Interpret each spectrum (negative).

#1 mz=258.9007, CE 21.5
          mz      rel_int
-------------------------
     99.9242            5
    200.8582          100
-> Reads as inorganic or metal-containing ion. A better scan would help confirm this. Eluted at 6.9 min.

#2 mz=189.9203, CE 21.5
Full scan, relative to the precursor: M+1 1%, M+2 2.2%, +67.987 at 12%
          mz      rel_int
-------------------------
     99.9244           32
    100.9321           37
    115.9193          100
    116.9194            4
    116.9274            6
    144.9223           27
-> Reads as inorganic or metal-containing ion. Eluted at 6.9 min.

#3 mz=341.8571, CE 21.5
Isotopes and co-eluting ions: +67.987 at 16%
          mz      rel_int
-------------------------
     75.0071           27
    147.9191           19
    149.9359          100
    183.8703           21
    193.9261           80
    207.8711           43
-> Reads as inorganic or metal-containing ion. Eluted at 6.9 min.

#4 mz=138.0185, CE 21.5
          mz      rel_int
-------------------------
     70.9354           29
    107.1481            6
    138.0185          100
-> Reads as inorganic or metal-containing ion. A better scan would help confirm this. Eluted at 6.9 min.

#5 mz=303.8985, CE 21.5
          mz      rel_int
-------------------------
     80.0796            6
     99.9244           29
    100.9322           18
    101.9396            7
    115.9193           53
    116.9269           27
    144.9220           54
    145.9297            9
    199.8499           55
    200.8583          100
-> Reads as inorganic or metal-containing ion. Eluted at 6.9 min.

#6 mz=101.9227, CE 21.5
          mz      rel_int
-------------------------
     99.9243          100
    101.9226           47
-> Reads as inorganic or metal-containing ion. A better scan would help confirm this. The spectrum may be mixed. Eluted at 6.9 min.

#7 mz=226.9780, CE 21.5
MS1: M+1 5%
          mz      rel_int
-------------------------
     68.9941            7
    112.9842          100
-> Reads as inorganic or metal-containing ion. A better scan would help confirm this. Eluted at 7.0 min.

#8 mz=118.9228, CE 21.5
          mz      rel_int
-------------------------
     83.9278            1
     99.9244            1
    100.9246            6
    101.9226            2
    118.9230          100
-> Reads as inorganic or metal-containing ion. Eluted at 7.0 min.

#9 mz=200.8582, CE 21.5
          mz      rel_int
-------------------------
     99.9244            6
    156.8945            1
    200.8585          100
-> Reads as inorganic or metal-containing ion. A better scan would help confirm this. Eluted at 7.0 min.

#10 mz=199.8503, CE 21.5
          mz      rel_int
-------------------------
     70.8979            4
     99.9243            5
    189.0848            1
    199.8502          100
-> Reads as inorganic or metal-containing ion. A better scan would help confirm this. Eluted at 7.0 min.

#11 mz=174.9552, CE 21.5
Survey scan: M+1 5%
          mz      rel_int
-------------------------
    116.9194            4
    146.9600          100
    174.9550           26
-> Reads as inorganic or metal-containing ion. Eluted at 7.0 min.

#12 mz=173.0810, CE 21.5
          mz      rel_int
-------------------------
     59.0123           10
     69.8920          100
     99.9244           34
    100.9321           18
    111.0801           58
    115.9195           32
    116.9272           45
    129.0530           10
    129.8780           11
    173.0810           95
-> Reads as inorganic or metal-containing ion. A better scan would help confirm this. Eluted at 7.0 min.

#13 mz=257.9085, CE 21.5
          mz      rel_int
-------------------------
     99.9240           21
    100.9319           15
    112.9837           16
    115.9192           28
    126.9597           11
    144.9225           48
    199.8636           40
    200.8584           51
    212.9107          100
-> Reads as inorganic or metal-containing ion. Eluted at 7.0 min.

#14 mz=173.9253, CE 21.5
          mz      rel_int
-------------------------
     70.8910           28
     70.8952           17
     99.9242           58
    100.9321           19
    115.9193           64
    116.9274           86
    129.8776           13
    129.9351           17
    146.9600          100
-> Reads as inorganic or metal-containing ion. Eluted at 7.0 min.

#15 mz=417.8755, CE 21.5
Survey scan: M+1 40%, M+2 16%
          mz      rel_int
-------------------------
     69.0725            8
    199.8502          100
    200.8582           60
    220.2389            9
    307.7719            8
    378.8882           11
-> Reads as inorganic or metal-containing ion. Eluted at 7.0 min.

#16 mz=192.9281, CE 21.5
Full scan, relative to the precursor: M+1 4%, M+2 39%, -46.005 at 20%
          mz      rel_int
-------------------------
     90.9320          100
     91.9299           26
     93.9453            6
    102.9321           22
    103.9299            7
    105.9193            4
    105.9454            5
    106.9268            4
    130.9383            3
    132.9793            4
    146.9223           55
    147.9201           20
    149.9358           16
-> Reads as inorganic or metal-containing ion. Eluted at 7.0 min.

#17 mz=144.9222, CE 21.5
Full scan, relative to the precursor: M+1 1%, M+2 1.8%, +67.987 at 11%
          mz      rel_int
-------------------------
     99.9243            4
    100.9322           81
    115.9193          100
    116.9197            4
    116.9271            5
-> Reads as inorganic or metal-containing ion. Eluted at 7.0 min.

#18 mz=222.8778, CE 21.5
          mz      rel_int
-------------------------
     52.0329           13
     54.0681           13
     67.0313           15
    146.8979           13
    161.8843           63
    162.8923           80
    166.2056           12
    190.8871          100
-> Reads as inorganic or metal-containing ion. Eluted at 7.1 min.

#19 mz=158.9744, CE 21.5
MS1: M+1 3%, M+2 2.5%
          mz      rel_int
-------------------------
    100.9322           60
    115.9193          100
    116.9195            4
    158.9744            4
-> Reads as inorganic or metal-containing ion. Eluted at 7.1 min.

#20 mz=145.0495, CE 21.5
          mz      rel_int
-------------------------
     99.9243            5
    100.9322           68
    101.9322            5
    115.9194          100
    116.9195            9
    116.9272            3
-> Reads as inorganic or metal-containing ion. The spectrum may be mixed. Eluted at 7.1 min.

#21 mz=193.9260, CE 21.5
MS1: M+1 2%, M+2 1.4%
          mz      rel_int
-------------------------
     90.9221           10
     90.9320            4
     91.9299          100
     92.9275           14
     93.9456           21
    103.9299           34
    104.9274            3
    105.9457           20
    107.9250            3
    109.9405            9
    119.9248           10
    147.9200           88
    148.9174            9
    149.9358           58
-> Reads as inorganic or metal-containing ion. Eluted at 7.1 min.

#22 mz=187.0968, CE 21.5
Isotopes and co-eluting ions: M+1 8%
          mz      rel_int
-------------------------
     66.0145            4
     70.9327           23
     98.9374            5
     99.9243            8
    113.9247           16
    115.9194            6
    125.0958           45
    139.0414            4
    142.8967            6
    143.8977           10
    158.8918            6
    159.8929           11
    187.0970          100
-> Reads as inorganic or metal-containing ion. A better scan would help confirm this. Eluted at 7.1 min.

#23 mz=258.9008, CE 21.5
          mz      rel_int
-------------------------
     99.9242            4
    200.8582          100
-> Reads as inorganic or metal-containing ion. A better scan would help confirm this. Eluted at 7.1 min.

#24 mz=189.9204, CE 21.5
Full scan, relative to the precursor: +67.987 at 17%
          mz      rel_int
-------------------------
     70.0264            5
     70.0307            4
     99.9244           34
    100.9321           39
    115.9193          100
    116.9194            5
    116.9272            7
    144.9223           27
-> Reads as inorganic or metal-containing ion. Eluted at 7.1 min.

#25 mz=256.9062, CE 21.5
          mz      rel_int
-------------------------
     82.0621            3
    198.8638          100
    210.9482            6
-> Reads as inorganic or metal-containing ion. Eluted at 7.1 min.

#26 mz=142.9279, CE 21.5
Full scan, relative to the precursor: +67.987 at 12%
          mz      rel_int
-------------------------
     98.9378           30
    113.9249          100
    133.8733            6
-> Reads as inorganic or metal-containing ion. A better scan would help confirm this. Eluted at 7.1 min.

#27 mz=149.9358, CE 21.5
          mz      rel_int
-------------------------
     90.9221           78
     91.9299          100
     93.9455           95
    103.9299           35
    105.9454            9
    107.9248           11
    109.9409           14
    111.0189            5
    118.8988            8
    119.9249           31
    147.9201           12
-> Reads as inorganic or metal-containing ion. Eluted at 7.1 min.

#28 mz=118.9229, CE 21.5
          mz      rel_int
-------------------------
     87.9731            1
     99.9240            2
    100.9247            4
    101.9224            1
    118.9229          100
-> Reads as inorganic or metal-containing ion. Eluted at 7.1 min.

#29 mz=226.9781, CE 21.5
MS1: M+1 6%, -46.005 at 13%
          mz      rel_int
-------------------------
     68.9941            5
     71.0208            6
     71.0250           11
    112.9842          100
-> Reads as inorganic or metal-containing ion. A better scan would help confirm this. Eluted at 7.1 min.

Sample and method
Source: Solanum lycopersicum
Instrument: Thermo Q Exactive Plus Orbitrap
Extract: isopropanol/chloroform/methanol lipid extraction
Method: C30 reversed phase, negative mode
Material: roots
Strain: Moneymaker
Treatment: hypoxia (48 h waterlogging)
Sample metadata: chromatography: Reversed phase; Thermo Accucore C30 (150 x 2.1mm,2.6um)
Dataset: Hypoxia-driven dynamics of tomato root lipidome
